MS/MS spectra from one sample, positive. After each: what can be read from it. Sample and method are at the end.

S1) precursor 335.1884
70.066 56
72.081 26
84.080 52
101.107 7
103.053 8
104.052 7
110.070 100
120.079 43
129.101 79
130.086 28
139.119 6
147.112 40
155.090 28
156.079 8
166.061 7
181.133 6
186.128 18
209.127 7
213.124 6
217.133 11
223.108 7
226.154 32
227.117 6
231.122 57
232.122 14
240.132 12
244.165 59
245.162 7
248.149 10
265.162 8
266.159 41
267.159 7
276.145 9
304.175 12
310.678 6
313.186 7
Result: Low-mass fragments fit 101.107 C5H13N2+, 84.080 C5H10N+, 72.081 C4H10N+, 70.066 C4H8N+. Possible markers: 84.080 (lysine or pipecolate immonium), 70.066 (proline immonium). Eluted at 183 s.

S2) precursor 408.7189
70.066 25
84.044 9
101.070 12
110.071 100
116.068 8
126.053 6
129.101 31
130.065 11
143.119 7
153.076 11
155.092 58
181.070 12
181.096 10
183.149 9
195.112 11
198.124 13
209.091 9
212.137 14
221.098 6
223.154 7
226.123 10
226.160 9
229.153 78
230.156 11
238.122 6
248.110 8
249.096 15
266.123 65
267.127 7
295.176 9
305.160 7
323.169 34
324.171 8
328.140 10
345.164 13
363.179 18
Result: Low-mass fragments fit 153.076 C5H13O5+, 130.065 C9H8N+, 110.071 C5H8N3+, 101.070 C4H9N2O+, 84.044 C4H6NO+. Possible markers: 110.071 (histidine immonium). Eluted at 185 s.

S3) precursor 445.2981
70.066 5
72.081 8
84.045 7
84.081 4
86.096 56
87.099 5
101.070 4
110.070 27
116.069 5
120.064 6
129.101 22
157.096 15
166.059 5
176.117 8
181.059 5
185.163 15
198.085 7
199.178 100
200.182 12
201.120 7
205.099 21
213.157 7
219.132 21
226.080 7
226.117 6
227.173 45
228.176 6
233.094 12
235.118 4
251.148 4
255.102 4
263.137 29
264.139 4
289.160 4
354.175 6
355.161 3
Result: Low-mass fragments fit 86.096 C5H12N+, 84.045 C4H6NO+, 72.081 C4H10N+. Possible markers: 86.096 (leucine or isoleucine immonium). Eluted at 194 s.

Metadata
Source given for the study: food metagenome
Instrument: maXis
Sample metadata: method: C18 reverse phase, positive ESI, maXis Impact HD; extract: ethanol-water; material: food
Study: GFOP - Food - Plate1-26;28
